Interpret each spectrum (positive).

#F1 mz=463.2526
{354.898, 47}, {277.148, 225} = C10H21N4O5+, {277.060, 78}, {263.095, 45}, {250.162, 180}, {249.160, 832} = C14H21N2O2+,
{220.057, 47} = C6H10N3O6+, {203.106, 48} = C13H15O2+, {199.111, 46} = C14H15O+, {195.080, 72} = C14H11O+, {187.105, 551}, {185.056, 46} = C7H9N2O4+,
{182.075, 74}, {147.072, 50}, {137.081, 126}, {136.075, 999} = C8H10NO+, {136.027, 70}, {129.120, 60},
{129.098, 54}, {120.081, 62} = C8H10N+, {119.051, 50} = C8H7O+, {116.072, 519}
Ion formula probably C23H35N4O6+. Confidence 0.56. Retention time: 2.7 min.

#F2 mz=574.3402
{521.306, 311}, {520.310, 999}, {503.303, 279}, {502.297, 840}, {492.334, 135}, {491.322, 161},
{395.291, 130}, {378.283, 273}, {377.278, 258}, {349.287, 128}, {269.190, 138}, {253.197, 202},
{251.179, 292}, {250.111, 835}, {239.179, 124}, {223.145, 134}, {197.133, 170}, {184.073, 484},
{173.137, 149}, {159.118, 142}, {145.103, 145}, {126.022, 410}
Precursor loses 3 H2O to 520.310. No confident formula. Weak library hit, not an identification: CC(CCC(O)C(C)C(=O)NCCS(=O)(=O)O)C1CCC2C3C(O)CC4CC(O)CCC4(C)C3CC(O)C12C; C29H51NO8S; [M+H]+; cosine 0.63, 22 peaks. Retention time: 4.6 min.

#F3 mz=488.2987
{488.297, 999} = C26H43NNaO6+ (precursor), {470.249, 28}, {463.256, 31}, {413.300, 33} = C25H42NaO3+ (loss of CHNO3), {413.258, 126}, {412.309, 37} = C23H42NO5+ (loss of C3HNaO),
{412.280, 36}, {337.253, 110}, {320.249, 31}, {254.253, 26}, {227.173, 25}, {227.142, 51},
{225.169, 29}, {223.146, 30}, {216.114, 29}, {209.134, 49} = C16H17+, {199.141, 34}, {197.095, 34},
{190.046, 26} = C8H9NNaO3+, {184.079, 29}, {159.118, 30} = C12H15+, {109.096, 33}
Ion formula probably C26H43NNaO6+. Likely class: Steroids and steroid derivatives. A better scan would help confirm this. Confidence 0.89. Retention time: 4.4 min.

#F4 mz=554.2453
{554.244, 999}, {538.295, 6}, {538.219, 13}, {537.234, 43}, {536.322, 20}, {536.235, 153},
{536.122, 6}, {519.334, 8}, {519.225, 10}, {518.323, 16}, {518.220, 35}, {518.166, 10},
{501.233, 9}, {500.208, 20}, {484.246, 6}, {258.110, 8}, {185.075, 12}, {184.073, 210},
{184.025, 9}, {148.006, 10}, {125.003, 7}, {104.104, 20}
Precursor loses H2O to 536.235. No confident formula. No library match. Retention time: 4.3 min.

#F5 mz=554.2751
{552.217, 91}, {537.260, 156}, {536.264, 221} = C26H43NNaO7S+ (loss of H2O), {534.207, 106}, {519.256, 180}, {518.253, 465},
{501.247, 72}, {500.243, 292}, {483.242, 64}, {482.232, 141}, {460.260, 55}, {430.261, 96},
{429.261, 289}, {412.251, 90}, {411.250, 419}, {409.248, 76}, {394.238, 64}, {393.240, 233},
{375.230, 71}, {335.241, 79}, {173.124, 51}, {148.004, 999}
[M+Na]+ of C26H45NO8S; a weak lead is CC(CCC(=O)NCCS(=O)(=O)O)C1CCC2C3C(O)CC4C(O)C(O)CCC4(C)C3CC(O)C12C or something close to it. Likely class: Steroids and steroid derivatives. Confidence 0.50. Retention time: 3.9 min.
Possible structures for C26H45NO8S [M+Na]+ (probability): 0.03 CC(CCC(=O)NCCS(=O)(=O)O)C1CCC2C3C(O)CC4C(O)C(O)CCC4(C)C3CC(O)C12C; 0.03 CC(CCC(=O)NCCS(=O)(=O)O)C1CCC2(O)C3C(O)CC4CC(O)CC(O)C4(C)C3CCC12C; 0.03 CC(CCC(=O)NCCS(=O)(=O)O)C1CCC2C3C(O)CC4(O)CC(O)CCC4(C)C3CC(O)C12C (in silico); 0.03 CC(CCC(=O)NCCS(=O)(=O)O)C1C(O)CC2C3C(O)CC4CC(O)CCC4(C)C3CC(O)C21C (in silico); 0.88 other

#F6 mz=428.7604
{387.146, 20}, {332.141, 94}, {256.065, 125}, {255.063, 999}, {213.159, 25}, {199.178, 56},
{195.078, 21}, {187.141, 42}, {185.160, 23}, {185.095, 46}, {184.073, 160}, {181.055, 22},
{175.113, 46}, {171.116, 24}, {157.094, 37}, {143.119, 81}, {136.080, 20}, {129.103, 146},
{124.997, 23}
By mass alone: 143.119 C7H15N2O+, 129.103 C6H13N2O+. No confident formula. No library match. Retention time: 2.9 min.

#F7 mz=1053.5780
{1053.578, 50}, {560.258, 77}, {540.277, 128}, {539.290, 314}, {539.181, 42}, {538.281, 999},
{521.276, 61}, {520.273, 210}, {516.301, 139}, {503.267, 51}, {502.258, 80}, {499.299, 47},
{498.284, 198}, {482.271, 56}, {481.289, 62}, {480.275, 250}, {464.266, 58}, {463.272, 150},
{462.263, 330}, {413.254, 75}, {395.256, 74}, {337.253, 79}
Composition C52H90N2NaO14S2+; not identified further. Some main peaks are unassigned, so the spectrum may be mixed. Retention time: 4.3 min.

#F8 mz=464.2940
{412.285, 184}, {353.248, 200} = C24H33O2+, {337.251, 219} = C24H33O+, {337.228, 199}, {336.239, 224}, {335.235, 999} = C24H31O+,
{317.223, 304} = C24H29+, {253.194, 250} = C19H25+, {243.175, 175} = C17H23O+, {235.146, 429} = C18H19+, {229.150, 201}, {227.143, 519} = C16H19O+,
{213.162, 170} = C16H21+, {211.145, 235}, {209.133, 385} = C16H17+, {208.060, 181} = C10H10NO4+, {201.163, 322} = C15H21+, {199.149, 293} = C15H19+,
{197.132, 201} = C15H17+, {185.134, 189} = C14H17+, {158.083, 205}, {126.022, 436}
Ion C26H42NO6+, likely [M+H]+ of C26H41NO6; structure open. Likely class: Steroids and steroid derivatives. A better scan would help confirm this. Confidence 0.84. Retention time: 4.5 min.
Possible structures for C26H41NO6 [M+H]+ (probability): 0.39 7-oxo-glycodeoxycholate, CC(CCC(=O)NCC(=O)O)C1CCC2C3C(=O)CC4CC(O)CCC4(C)C3CC(O)C12C; 0.61 other

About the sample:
Source given for the study: animalia
MS platform: maXis
Preparation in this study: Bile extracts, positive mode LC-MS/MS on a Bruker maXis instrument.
Method: positive mode LC-MS/MS, maXis
Material: bile
Title: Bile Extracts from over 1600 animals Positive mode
